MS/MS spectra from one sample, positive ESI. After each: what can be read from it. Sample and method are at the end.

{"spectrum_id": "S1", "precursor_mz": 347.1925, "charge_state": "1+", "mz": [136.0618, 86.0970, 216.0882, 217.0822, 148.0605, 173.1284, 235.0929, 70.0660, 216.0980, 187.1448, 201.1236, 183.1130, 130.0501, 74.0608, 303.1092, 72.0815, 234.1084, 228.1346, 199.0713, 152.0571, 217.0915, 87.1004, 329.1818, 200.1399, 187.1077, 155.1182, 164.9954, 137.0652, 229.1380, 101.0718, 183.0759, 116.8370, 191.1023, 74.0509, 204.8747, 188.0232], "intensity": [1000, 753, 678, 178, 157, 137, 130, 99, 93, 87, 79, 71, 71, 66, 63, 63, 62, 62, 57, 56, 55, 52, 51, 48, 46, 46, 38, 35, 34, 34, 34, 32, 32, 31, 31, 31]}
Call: Ion C14H27N4O6+, likely [M+H]+ of C14H26N4O6; structure open. Elutes at 28 s.

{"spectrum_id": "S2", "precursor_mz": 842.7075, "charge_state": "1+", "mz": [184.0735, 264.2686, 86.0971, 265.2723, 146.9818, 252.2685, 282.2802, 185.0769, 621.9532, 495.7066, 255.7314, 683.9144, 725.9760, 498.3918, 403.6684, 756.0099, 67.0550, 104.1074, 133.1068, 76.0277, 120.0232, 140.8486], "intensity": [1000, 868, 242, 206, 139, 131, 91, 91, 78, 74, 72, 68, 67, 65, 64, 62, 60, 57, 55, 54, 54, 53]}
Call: By mass alone: 104.1074 C5H14NO+, 86.0971 C5H12N+. Elutes at 493 s.

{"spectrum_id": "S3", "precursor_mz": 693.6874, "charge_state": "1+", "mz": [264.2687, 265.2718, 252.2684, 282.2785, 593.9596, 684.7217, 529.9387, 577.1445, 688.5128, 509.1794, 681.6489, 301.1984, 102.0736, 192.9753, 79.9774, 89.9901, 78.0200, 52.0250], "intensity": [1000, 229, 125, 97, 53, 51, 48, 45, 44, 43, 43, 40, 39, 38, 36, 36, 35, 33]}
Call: Ranked ion formulas (unconfirmed): C44H89N2O3+ (27% of fragment height). Elutes at 470 s.

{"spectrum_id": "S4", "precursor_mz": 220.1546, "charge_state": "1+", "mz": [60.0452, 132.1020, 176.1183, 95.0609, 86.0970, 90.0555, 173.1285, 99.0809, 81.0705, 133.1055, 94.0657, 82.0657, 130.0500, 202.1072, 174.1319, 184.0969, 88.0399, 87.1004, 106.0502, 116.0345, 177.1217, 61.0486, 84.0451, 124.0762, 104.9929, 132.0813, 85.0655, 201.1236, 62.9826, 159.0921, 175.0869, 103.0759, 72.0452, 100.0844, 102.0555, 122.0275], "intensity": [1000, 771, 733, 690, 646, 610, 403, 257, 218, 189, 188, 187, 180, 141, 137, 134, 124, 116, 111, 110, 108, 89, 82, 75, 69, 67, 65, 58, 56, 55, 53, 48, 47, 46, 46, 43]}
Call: Tentative composition C10H22NO4+. Estimated probability 0.78. Elutes at 34 s.
Peaks: 60.0452 C2H6NO+; 72.0452 C3H6NO+; 81.0705 C6H9+; 82.0657 C5H8N+; 84.0451 C4H6NO+; 85.0655 C5H9O+; 86.0970 C5H12N+; 88.0399 C3H6NO2+; 90.0555 C3H8NO2+; 94.0657 C6H8N+; 99.0809 C6H11O+; 102.0555 C4H8NO2+; 103.0759 C5H11O2+; 106.0502 C3H8NO3+; 116.0345 C4H6NO3+; 124.0762 C7H10NO+ (C3H12O3 lost); 132.0813 C9H10N+ (CH12O4 lost); 132.1020 C6H14NO2+ (C4H8O2 lost)

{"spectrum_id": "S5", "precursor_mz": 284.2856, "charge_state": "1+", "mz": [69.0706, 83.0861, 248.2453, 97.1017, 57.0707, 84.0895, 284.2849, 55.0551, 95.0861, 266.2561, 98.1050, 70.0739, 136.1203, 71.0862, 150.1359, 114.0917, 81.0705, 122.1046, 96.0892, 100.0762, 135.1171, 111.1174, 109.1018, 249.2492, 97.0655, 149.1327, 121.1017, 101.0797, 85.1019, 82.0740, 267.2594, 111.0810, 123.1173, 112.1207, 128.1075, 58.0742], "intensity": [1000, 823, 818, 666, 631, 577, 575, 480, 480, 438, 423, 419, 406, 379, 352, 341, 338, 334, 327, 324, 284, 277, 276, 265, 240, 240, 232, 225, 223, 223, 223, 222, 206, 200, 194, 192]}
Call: Losses from the precursor: NH3 to 267.2594. By mass alone: 83.0861 C6H11+, 81.0705 C6H9+. Elutes at 397 s.

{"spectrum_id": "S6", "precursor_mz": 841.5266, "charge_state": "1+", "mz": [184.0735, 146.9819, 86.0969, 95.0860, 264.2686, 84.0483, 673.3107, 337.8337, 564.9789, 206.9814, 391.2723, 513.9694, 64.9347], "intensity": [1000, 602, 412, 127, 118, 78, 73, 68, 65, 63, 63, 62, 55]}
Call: By mass alone: 95.0860 C7H11+, 86.0969 C5H12N+. Elutes at 401 s.

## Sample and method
Sample origin: Homo sapiens
Mass spectrometer: Q Exactive
Study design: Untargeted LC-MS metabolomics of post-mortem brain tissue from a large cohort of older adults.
Material: brain tissue
Title: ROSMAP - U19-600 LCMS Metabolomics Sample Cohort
